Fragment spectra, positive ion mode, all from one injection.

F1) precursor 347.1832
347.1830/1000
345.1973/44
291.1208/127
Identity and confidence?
Ion C18H28NaO5+, likely [M+Na]+ of C18H28O5; structure open. Another ion of the same compound would help confirm this. (p = 0.78). Retention 6.3 min.
Peak assignments: 291.1208 = C14H20NaO5+ loss of C4H8; 347.1830 = precursor

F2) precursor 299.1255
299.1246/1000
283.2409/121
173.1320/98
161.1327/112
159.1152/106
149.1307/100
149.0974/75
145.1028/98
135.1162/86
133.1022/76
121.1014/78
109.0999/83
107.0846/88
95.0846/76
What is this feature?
Tentative composition C16H20NaO4+. Retention 5.3 min.

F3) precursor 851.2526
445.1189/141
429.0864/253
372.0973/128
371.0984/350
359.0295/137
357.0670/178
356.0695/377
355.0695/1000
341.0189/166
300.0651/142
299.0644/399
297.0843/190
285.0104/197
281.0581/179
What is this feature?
Likely siloxane background ion. (p = 0.95). Retention 10.6 min.

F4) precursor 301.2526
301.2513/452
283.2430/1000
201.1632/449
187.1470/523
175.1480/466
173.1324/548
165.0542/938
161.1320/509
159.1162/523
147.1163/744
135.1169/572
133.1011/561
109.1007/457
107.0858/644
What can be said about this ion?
The ion is C21H33O+. (p = 1.00). Retention 5.2 min.
Ranked candidates for C21H32O [M+H]+: Allylestrenol, C=CCC1(O)CCC2C3CCC4=CCCCC4C3CCC21C, p=22%; C=C=C1CCC2C3CCC4CC(O)CCC4(C)C3CCC12C, p=17%; CC1=CC2=CCC3C(CCC4(C)C3CCC4(C)O)C2(C)CC1, p=6%; C=CC1CCC2C3CC=C4CCC(O)CC4(C)C3CCC12C, p=4%; CC=C1CCC2C3CCC4CCCCC4(C)C3C(=O)CC12C (in silico), p=3%; something else, p=48%
Peak assignments: 107.0858 = C8H11+; 109.1007 = C8H13+; 133.1011 = C10H13+; 135.1169 = C10H15+; 147.1163 = C11H15+; 159.1162 = C12H15+; 161.1320 = C12H17+; 173.1324 = C13H17+; 175.1480 = C13H19+; 187.1470 = C14H19+; 201.1632 = C15H21+; 301.2513 = precursor

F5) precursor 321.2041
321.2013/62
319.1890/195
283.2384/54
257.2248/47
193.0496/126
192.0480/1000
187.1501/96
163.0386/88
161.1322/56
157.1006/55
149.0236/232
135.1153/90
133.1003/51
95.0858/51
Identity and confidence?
Low-mass fragments fit 161.1322 C12H17+, 157.1006 C12H13+, 133.1003 C10H13+, 95.0858 C7H11+. No formula scored well. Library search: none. Retention 5.7 min.

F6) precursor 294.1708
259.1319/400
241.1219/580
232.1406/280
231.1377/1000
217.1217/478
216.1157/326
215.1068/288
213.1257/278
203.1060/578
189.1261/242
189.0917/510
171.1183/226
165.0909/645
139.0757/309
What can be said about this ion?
Ion C16H24NO4+, likely [M+NH4]+ of C16H20O4; structure open. (p = 0.81). Retention 5.3 min.
Ranked candidates for C16H20O4 [M+NH4]+: CC1=C(C)C(=O)C(CCC2(C)CCC(=O)O2)=C(C)C1=O, p=38%; CC(=CCC1=C(C)C(=O)C(C)=C(C)C1=O)CCC(=O)O, p=11%; something else, p=51%
Peak assignments: 139.0757 = C8H11O2+; 165.0909 = C10H13O2+; 189.1261 = C13H17O+; 203.1060 = C13H15O2+ loss of C3H9NO2; 215.1068 = C14H15O2+ loss of C2H9NO2; 217.1217 = C14H17O2+ loss of C2H7NO2; 231.1377 = C15H19O2+ loss of CH5NO2; 241.1219 = C16H17O2+ loss of 2 H2O + NH3; 259.1319 = C16H19O3+ loss of H2O + NH3

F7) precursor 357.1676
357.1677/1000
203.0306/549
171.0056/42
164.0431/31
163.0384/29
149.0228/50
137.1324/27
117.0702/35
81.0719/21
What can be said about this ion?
Tentative composition C19H26NaO5+. (p = 0.85). Retention 6.3 min.
Peak assignments: 117.0702 = C9H9+; 137.1324 = C10H17+; 149.0228 = C8H5O3+; 163.0384 = C9H7O3+; 203.0306 = C9H8NaO4+; 357.1677 = precursor

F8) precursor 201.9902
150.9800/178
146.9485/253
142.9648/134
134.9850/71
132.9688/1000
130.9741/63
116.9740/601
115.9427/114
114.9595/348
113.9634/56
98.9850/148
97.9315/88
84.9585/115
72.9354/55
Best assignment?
Likely inorganic or metal-containing ion. (p = 0.80). Retention 12.4 min.

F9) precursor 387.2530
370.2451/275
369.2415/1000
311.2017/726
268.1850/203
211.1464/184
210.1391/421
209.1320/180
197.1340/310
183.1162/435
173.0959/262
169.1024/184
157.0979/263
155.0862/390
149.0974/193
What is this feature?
Losses from the precursor: H2O to 369.2415. No formula scored well. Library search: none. Retention 5.4 min.

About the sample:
Source: Homo sapiens
MS platform: maXis
Study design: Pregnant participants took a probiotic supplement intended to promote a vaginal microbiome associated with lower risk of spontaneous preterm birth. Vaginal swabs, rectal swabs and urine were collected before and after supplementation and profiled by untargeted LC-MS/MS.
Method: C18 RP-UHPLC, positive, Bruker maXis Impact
Material: urine
Clinical group: pregnant
Treatment: before probiotic supplement
Data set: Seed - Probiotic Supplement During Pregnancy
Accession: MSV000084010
